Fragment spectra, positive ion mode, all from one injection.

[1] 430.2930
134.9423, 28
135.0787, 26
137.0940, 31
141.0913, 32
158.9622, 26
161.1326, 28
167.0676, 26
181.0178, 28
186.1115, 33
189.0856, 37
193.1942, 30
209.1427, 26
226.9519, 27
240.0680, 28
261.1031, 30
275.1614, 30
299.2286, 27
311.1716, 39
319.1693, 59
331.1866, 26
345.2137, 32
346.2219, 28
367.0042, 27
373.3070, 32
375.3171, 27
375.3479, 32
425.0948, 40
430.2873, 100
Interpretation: Tentative composition C24H41NNaO4+. Another ion of the same compound would help confirm this. Some main peaks are unassigned, so the spectrum may be mixed. Retention time: 496 s.

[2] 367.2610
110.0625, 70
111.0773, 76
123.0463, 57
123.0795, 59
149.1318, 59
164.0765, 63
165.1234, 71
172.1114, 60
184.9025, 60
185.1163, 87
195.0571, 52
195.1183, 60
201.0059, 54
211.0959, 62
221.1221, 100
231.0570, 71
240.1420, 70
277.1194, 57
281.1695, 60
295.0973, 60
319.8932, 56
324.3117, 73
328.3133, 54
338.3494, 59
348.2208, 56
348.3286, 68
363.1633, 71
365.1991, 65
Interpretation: Tentative composition C23H36NaO2+. Another ion of the same compound would help confirm this. Some main peaks are unassigned, so the spectrum may be mixed. Retention time: 539 s.

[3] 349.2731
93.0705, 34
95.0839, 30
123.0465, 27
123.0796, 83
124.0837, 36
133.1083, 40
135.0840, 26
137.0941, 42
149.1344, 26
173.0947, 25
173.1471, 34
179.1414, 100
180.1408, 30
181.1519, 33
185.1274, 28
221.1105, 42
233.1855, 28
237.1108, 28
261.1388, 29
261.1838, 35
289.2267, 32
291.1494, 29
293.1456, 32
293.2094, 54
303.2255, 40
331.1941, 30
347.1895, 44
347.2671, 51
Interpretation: Tentative composition C22H37O3+. Some main peaks are unassigned, so the spectrum may be mixed. Retention time: 704 s.

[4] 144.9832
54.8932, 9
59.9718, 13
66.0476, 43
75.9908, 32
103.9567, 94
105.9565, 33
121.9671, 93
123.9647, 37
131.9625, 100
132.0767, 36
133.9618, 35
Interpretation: Likely inorganic or metal-containing ion. Estimated probability 0.80. Retention time: 788 s.

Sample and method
Listed for the study as a whole: Acropora, Porites
MS platform: maXis
Preparation in this study: Tissue discs extracted in 70% methanol/30% water; Bruker maXis qTOF, water-acetonitrile gradient with 0.1% formic acid, 0.5 ml/min, positive mode data-dependent MS/MS.
This injection: setting: Malden island; extract: 70% methanol; transect sample: A; material: coral or algae tissue disc; method: maXis qTOF positive mode
Study: Southern Line Islands Coral Interactions metabolome
